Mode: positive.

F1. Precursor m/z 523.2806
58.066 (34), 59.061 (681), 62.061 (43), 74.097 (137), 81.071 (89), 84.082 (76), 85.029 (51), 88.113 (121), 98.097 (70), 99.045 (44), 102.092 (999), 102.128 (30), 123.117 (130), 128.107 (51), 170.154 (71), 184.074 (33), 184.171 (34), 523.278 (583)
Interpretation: Low-mass fragments fit 123.117 C9H15+, 98.097 C6H12N+, 88.113 C5H14N+, 85.029 C4H5O2+, 84.082 C5H10N+, 81.071 C6H9+, 74.097 C4H12N+, 59.061 C2H7N2+. Ranked ion formulas (unconfirmed): C30H39N2O6+ 0.13. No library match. Retention 1.9 min.

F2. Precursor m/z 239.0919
89.060 (86, C4H9O2+), 91.055 (43, C7H7+), 98.097 (92), 98.976 (43), 102.128 (92), 123.081 (39), 156.139 (173), 177.091 (78, C11H13O2+ loss of CH2O3), 179.038 (53), 179.071 (543, C10H11O3+ loss of C2H4O2), 180.077 (46), 193.086 (432, C11H13O3+ loss of CH2O2), 195.102 (72, C11H15O3+ loss of CO2), 197.081 (298, C10H13O4+ loss of C2H2O), 198.186 (999), 199.189 (58), 221.081 (227, C12H13O4+ loss of H2O), 239.092 (184, C12H15O5+ precursor)
Interpretation: Likely formula C12H14O5 ([M+H]+, ion C12H15O5+). Retention 1.9 min.

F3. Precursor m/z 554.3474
59.061 (451), 60.082 (52, C3H10N+), 86.097 (205, C5H12N+), 88.113 (89, C5H14N+), 91.931 (36), 102.092 (89, C5H12NO+), 102.128 (144, C6H16N+), 103.132 (30), 104.108 (470, C5H14NO+), 125.000 (80, C2H6O4P+), 184.074 (999), 185.078 (33), 518.327 (150, C26H49NO7P+ loss of 2 H2O), 519.327 (28), 536.336 (266, C26H51NO8P+ loss of H2O), 537.340 (39)
Interpretation: A weak lead: PC 18:0;O, C26H52NO9P, [M+H]+. Retention 1.9 min.

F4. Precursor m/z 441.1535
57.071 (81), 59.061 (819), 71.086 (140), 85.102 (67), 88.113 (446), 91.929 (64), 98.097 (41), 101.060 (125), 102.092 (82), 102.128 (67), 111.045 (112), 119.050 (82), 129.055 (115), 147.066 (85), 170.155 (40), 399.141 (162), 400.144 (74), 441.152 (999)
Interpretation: Low-mass fragments fit 102.128 C6H16N+, 98.097 C6H12N+, 88.113 C5H14N+, 85.102 C6H13+, 71.086 C5H11+, 59.061 C2H7N2+, 57.071 C4H9+. No confident formula. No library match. Retention 1.9 min.

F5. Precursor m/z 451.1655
57.071 (108, C4H9+), 83.050 (433, C5H7O+), 117.011 (333), 135.021 (111, C4H8O3P+), 147.021 (134, C5H8O3P+), 165.031 (407, C5H10O4P+), 175.016 (702, C6H8O4P+), 181.026 (109, C5H10O5P+), 231.079 (120, C10H16O4P+), 275.069 (172), 321.030 (98, C11H15O7P2+), 331.131 (879), 332.134 (101), 377.092 (317, C15H23O7P2+ loss of C4H10O), 387.194 (211), 395.103 (640, C15H25O8P2+ loss of C4H8), 433.155 (183, C19H31O7P2+ loss of H2O), 451.165 (999, C19H33O8P2+ precursor)
Interpretation: Ion formula probably C19H33O8P2+. Retention 1.9 min.

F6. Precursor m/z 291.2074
59.061 (30), 83.050 (41, C5H7O+), 84.082 (36), 97.006 (39), 98.097 (28), 100.076 (44, C5H10NO+), 113.000 (34), 124.113 (40), 126.128 (999, C8H16N+), 127.132 (61), 142.087 (61, C7H12NO2+), 142.123 (415, C8H16NO+), 159.081 (33), 170.118 (56, C9H16NO2+), 213.052 (54), 216.066 (28), 259.014 (40), 291.207 (567, C17H27N2O2+ precursor)
Interpretation: Likely formula C17H26N2O2 ([M+H]+, ion C17H27N2O2+). Retention 1.9 min.

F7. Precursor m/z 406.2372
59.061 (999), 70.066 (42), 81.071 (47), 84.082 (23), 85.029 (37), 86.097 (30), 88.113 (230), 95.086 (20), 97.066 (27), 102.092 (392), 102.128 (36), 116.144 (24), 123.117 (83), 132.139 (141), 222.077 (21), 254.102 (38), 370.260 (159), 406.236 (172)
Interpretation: Low-mass fragments fit 132.139 C7H18NO+, 123.117 C9H15+, 88.113 C5H14N+, 59.061 C2H7N2+. Ranked ion formulas (unconfirmed): C18H36N3O5S+ 0.13. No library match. Retention 1.9 min.

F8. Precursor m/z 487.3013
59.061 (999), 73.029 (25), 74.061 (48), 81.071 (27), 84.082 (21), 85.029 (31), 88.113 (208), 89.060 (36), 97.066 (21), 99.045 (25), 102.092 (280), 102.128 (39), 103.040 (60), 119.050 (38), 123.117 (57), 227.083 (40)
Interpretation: Low-mass fragments fit 123.117 C9H15+, 103.040 C4H7O3+, 88.113 C5H14N+, 59.061 C2H7N2+. Ranked ion formulas (unconfirmed): C24H43N2O8+ 0.18. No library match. Retention 1.9 min.

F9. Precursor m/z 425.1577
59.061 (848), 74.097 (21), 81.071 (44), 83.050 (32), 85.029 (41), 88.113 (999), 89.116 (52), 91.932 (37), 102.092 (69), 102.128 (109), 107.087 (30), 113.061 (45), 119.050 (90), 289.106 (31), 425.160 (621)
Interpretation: Low-mass fragments fit 102.128 C6H16N+, 88.113 C5H14N+, 59.061 C2H7N2+. No confident formula. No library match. Retention 1.9 min.

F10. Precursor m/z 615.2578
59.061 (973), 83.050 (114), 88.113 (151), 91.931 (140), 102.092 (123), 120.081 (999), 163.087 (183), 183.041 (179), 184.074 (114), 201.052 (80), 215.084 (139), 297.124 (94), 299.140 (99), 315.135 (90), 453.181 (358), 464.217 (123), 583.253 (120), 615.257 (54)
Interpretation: Low-mass fragments fit 120.081 C8H10N+, 88.113 C5H14N+, 59.061 C2H7N2+. Commonly read as 120.081 (phenylalanine immonium), though other structures fit. No confident formula. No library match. Retention 1.9 min.

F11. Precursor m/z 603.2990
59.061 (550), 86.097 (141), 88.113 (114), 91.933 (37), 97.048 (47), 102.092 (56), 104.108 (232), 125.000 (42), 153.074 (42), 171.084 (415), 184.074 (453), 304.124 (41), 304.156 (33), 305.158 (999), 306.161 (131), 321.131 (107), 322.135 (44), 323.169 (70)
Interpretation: Low-mass fragments fit 104.108 C5H14NO+, 88.113 C5H14N+, 86.097 C5H12N+, 59.061 C2H7N2+. Commonly read as 104.108 (choline), though other structures fit. No confident formula. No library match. Retention 1.9 min.

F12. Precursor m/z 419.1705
59.061 (349), 69.034 (31), 85.029 (21), 88.113 (172), 91.055 (32), 102.129 (33), 109.065 (25), 111.045 (33), 119.050 (999, C8H7O+), 120.053 (64), 129.055 (37), 147.066 (21), 265.107 (91, C14H17O5+), 283.118 (35)
Interpretation: Ion formula probably C22H27O8+. This ion alone may not settle the call. Retention 1.9 min.

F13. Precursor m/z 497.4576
55.055 (52, C4H7+), 57.071 (470, C4H9+), 59.061 (999), 71.086 (575, C5H11+), 83.050 (52, C5H7O+), 85.102 (336, C6H13+), 87.045 (40), 88.113 (274), 91.931 (49), 99.118 (65, C7H15+), 101.060 (251, C5H9O2+), 102.092 (50), 102.128 (54), 111.045 (236, C6H7O2+), 129.055 (266, C6H9O3+), 147.065 (215, C6H11O4+), 297.244 (88, C18H33O3+), 311.257 (60)
Interpretation: Ion formula C31H61O4+; adduct and structure open. Class: Fatty Acyls. Retention 1.9 min.

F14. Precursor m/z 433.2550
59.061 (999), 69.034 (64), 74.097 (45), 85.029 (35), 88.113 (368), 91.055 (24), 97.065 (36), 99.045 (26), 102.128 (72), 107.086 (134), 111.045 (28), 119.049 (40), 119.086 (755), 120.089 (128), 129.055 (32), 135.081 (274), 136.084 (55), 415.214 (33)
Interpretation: Low-mass fragments fit 119.086 C9H11+, 107.086 C8H11+, 102.128 C6H16N+, 88.113 C5H14N+, 69.034 C4H5O+, 59.061 C2H7N2+. Ranked ion formulas (unconfirmed): C20H37N2O8+ 0.13. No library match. Retention 1.9 min.

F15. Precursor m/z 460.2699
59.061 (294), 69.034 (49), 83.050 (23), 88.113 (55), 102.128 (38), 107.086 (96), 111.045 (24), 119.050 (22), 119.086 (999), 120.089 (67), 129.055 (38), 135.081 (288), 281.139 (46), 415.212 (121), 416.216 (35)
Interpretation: Precursor loses C2H7N to 415.212. Low-mass fragments fit 119.086 C9H11+, 107.086 C8H11+, 88.113 C5H14N+, 59.061 C2H7N2+. No confident formula. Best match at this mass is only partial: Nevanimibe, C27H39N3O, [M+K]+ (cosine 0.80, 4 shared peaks). Retention 1.9 min.

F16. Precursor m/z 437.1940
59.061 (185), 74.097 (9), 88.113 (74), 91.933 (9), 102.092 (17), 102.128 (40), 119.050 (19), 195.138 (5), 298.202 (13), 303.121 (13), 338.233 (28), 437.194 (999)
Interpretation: Low-mass fragments fit 102.128 C6H16N+, 88.113 C5H14N+, 59.061 C2H7N2+. No confident formula. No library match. Retention 2.0 min.

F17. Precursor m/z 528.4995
57.071 (438, C4H9+), 59.061 (999), 71.086 (687, C5H11+), 74.097 (32), 85.102 (390, C6H13+), 88.113 (360), 99.117 (31), 101.060 (224, C5H9O2+), 102.092 (90), 102.128 (115), 111.045 (216, C6H7O2+), 113.133 (32), 129.055 (332, C6H9O3+), 147.065 (204, C6H11O4+), 311.259 (302), 329.269 (125, C19H37O4+), 487.354 (165), 511.473 (133, C32H63O4+ loss of NH3)
Interpretation: Ion formula C32H66NO4+; adduct and structure open. Class: Fatty Acyls. Retention 2.0 min.

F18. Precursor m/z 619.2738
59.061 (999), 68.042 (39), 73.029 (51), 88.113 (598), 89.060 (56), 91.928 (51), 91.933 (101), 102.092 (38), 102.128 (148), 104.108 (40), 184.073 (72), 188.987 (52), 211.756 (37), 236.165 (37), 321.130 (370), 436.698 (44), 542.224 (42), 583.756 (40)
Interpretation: Low-mass fragments fit 102.128 C6H16N+, 89.060 C4H9O2+, 88.113 C5H14N+, 73.029 C3H5O2+, 59.061 C2H7N2+. No confident formula. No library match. Retention 2.0 min.

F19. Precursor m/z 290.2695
70.066 (90, C4H8N+), 84.081 (27), 88.076 (165, C4H10NO+), 88.113 (34, C5H14N+), 96.081 (29, C6H10N+), 100.076 (41, C5H10NO+), 102.092 (87, C5H12NO+), 102.128 (34, C6H16N+), 126.128 (713, C8H16N+), 140.071 (32), 140.107 (97, C8H14NO+), 142.087 (352), 142.123 (117, C8H16NO+), 170.118 (56), 228.233 (425, C14H30NO+ loss of C2H6O2), 229.236 (50), 272.259 (37, C16H34NO2+ loss of H2O), 290.269 (999, C16H36NO3+ precursor)
Interpretation: Likely 2-[decyl-[2-(2-hydroxyethoxy)ethyl]amino]ethanol, CCCCCCCCCCN(CCO)CCOCCO or a close isomer (C16H35NO3, [M+H]+). Retention 2.0 min.
Ranked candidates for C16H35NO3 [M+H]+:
  74% 2-[decyl-[2-(2-hydroxyethoxy)ethyl]amino]ethanol, CCCCCCCCCCN(CCO)CCOCCO
  26% other

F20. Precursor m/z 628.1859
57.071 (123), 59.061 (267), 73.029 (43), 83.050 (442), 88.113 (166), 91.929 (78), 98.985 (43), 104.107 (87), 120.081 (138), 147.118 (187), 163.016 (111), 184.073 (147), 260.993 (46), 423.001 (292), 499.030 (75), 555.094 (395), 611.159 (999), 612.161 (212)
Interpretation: Low-mass fragments fit 147.118 C11H15+, 120.081 C8H10N+, 104.107 C5H14NO+, 88.113 C5H14N+, 59.061 C2H7N2+, 57.071 C4H9+. No confident formula. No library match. Retention 2.0 min.

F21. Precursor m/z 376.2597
57.071 (58, C4H9+), 59.061 (156, C2H7N2+), 88.113 (999, C5H14N+), 89.116 (44), 209.129 (40, C11H17N2O2+), 292.203 (26), 293.186 (30), 302.186 (44, C17H24N3O2+ loss of C4H10O), 376.260 (393, C21H34N3O3+ precursor)
Interpretation: Ion formula probably C21H34N3O3+. A better scan would help confirm this. Retention 2.0 min.
Ranked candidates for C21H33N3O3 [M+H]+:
  26% CC(C)(C)C(=O)Nc1cc(NC(=O)C(C)(C)C)cc(NC(=O)C(C)(C)C)c1
  5% CC(C)(C)C(=O)c1c(N)c(C(=O)C(C)(C)C)c(N)c(C(=O)C(C)(C)C)c1N
  4% CC(C)(C)C(=O)Nc1cccc(NC(=O)C(C)(C)C)c1NC(=O)C(C)(C)C
  65% other

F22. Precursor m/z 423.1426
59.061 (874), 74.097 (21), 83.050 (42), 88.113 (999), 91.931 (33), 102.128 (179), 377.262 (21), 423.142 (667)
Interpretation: Ion formula probably C22H24NaO7+. This ion alone may not settle the call. Much of the strong signal is not assigned to this ion. Retention 2.0 min.

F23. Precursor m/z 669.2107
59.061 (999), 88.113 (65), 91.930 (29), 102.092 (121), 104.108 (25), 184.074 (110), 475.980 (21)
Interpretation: Low-mass fragments fit 88.113 C5H14N+, 59.061 C2H7N2+. No confident formula. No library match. Retention 2.0 min.

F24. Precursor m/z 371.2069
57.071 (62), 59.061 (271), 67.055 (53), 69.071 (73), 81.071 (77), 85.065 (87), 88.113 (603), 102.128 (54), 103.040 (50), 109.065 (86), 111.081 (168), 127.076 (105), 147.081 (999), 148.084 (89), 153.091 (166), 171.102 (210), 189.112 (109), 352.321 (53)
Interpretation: Low-mass fragments fit 103.040 C4H7O3+, 102.128 C6H16N+, 88.113 C5H14N+, 81.071 C6H9+, 69.071 C5H9+, 67.055 C5H7+, 59.061 C2H7N2+, 57.071 C4H9+. Ranked ion formulas (unconfirmed): C20H27N4O3+ 0.13. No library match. Retention 2.0 min.

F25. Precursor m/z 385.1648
59.061 (402), 83.050 (36), 85.029 (46, C4H5O2+), 88.113 (193), 95.050 (61, C6H7O+), 102.128 (149), 103.076 (192, C5H11O2+), 111.045 (39), 113.060 (43, C6H9O2+), 119.050 (999, C8H7O+), 120.053 (60), 249.112 (67)
Interpretation: Ion formula probably C22H25O6+. Retention 2.0 min.
Ranked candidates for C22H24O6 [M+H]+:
  8% COC1CC(OC(=O)c2ccc(C)cc2)C(OC(=O)c2ccc(C)cc2)CO1
  8% COC1CC(OC(=O)c2ccc(C)cc2)C(COC(=O)c2ccc(C)cc2)O1
  84% other

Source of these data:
Organism: Homo sapiens
Mass spectrometer: Q-Exactive
Study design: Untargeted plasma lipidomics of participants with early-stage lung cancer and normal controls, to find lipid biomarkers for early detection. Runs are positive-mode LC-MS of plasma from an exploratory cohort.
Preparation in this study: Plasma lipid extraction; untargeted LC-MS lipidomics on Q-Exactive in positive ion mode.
Clinical group: early-stage lung cancer
Material: plasma
Method: positive mode LC-MS, Q-Exactive
Dataset: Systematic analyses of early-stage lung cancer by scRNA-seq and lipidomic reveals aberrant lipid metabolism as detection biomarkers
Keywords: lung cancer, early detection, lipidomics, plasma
